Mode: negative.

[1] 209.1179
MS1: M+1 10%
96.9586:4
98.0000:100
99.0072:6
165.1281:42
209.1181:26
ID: Losses from the precursor: CO2 to 165.1281. Best ion formula, uncertain: C12H17O3-. It comes off at 2.9 min.

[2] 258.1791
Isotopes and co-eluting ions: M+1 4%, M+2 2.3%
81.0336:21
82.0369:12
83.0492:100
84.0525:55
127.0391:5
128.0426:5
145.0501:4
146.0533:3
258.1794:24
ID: Best ion formula, uncertain: C14H25O4-. What was isolated is the M+1 isotope of that ion. It comes off at 2.9 min.

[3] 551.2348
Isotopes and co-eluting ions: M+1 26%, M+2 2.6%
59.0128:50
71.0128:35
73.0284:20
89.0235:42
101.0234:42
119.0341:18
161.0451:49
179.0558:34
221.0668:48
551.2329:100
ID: Not annotated. It comes off at 3.0 min.

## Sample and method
Source: Homo sapiens
MS platform: Thermo Q Exactive HF hybrid Orbitrap
Preparation in this study: Stool polar metabolite extraction at 10 mg/mL; HILIC (SeQuant ZIC-pHILIC) LC-MS/MS on Thermo Q Exactive HF with data-dependent acquisition.
Clinical group: peanut allergic
Material: feces
Time: infancy
Sample metadata: allergic infant: Allergic infant; chromatography: HILIC; SeQuant ZIC-pHILIC (150 x 2.1 mm,5um)
Dataset: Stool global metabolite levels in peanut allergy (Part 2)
